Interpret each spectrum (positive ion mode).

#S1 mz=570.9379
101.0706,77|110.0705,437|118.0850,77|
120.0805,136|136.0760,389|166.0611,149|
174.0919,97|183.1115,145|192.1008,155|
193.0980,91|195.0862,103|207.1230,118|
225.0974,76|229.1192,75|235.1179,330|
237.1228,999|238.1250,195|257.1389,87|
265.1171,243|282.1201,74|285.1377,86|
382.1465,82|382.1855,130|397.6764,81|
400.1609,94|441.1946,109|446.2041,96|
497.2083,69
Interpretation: Low-mass fragments fit 120.0805 C8H10N+, 118.0850 C5H12NO2+, 101.0706 C4H9N2O+. It comes off at 275 s.

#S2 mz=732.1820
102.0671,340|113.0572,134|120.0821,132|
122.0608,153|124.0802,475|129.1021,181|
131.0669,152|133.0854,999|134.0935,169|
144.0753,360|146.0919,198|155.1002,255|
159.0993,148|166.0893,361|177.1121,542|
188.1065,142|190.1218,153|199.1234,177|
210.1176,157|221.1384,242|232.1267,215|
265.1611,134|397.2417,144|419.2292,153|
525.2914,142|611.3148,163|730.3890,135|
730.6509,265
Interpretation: Low-mass fragments fit 144.0753 C5H10N3O2+, 122.0608 C7H8NO+. It comes off at 366 s.

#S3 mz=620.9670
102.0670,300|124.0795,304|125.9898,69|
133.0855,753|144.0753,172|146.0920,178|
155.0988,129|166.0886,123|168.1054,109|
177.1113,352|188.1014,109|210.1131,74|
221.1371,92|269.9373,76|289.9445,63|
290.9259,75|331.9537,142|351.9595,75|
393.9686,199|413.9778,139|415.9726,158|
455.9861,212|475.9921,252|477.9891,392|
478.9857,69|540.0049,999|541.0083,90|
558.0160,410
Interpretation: Reads as inorganic or metal-containing ion. A better scan would help confirm this. It comes off at 369 s.

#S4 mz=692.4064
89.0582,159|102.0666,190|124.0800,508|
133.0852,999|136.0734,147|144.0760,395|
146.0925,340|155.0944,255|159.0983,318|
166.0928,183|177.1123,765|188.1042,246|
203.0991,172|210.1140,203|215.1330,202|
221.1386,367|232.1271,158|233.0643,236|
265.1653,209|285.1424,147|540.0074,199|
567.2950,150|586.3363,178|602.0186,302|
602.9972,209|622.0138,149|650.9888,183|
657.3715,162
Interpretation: Mass differences fit H2O + NH3 to 657.3715. Low-mass fragments fit 89.0582 C4H9O2+. It comes off at 388 s.

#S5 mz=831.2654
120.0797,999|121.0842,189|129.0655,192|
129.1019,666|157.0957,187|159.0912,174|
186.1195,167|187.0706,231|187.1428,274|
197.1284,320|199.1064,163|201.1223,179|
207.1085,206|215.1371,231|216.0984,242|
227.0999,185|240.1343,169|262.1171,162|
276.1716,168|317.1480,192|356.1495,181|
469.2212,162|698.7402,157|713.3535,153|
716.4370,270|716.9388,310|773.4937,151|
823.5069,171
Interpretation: No annotation. It comes off at 402 s.

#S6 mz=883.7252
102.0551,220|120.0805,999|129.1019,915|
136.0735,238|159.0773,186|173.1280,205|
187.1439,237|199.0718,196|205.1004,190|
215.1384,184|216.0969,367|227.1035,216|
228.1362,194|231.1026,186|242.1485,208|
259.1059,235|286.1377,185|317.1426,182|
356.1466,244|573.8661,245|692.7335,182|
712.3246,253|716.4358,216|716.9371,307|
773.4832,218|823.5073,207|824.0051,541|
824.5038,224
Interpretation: Low-mass fragments fit 120.0805 C8H10N+, 102.0551 C4H8NO2+. It comes off at 405 s.

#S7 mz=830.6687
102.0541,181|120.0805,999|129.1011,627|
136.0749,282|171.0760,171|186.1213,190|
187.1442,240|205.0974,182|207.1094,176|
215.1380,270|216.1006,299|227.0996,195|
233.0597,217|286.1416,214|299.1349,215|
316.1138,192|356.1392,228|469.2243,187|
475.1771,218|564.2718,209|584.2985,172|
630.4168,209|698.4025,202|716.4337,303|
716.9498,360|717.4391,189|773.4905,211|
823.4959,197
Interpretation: Low-mass fragments fit 120.0805 C8H10N+, 102.0541 C4H8NO2+. It comes off at 413 s.

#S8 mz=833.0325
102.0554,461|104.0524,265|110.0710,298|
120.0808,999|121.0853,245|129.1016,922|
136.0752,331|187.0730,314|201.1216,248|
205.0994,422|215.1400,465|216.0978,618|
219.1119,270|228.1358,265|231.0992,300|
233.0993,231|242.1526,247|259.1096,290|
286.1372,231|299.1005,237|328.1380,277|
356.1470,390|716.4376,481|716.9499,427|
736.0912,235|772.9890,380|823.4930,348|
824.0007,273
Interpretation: Low-mass fragments fit 120.0808 C8H10N+, 102.0554 C4H8NO2+. It comes off at 414 s.

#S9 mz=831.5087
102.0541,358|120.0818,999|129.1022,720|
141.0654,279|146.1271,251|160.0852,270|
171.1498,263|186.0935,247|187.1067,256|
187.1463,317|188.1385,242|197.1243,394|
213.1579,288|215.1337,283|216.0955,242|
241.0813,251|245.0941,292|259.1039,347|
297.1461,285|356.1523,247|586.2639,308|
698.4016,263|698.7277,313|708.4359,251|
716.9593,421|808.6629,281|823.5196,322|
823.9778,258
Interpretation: Low-mass fragments fit 171.1498 C9H19N2O+, 146.1271 C6H16N3O+, 102.0541 C4H8NO2+. It comes off at 432 s.

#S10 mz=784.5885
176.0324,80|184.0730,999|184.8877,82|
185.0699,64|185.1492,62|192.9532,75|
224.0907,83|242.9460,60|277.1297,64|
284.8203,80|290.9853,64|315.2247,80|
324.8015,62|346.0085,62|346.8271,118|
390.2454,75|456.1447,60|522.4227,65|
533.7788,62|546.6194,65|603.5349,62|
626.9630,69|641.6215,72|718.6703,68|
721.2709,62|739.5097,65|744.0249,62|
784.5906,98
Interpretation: Best ion formula, uncertain: C44H83NO8P+. A better scan would help confirm this. It comes off at 821 s.

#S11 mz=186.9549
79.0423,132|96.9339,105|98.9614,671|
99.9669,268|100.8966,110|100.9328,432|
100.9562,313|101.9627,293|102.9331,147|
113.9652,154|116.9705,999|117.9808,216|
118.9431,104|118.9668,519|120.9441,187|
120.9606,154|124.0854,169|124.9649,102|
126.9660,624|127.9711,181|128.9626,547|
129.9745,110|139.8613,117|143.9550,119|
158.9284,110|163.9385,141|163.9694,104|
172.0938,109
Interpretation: Reads as inorganic or metal-containing ion. It comes off at 987 s.

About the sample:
Species: Homo sapiens
Acquired on: maXis
Method: aqueous extract, maXis
Material: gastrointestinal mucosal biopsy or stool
Project: Human dataset
Repository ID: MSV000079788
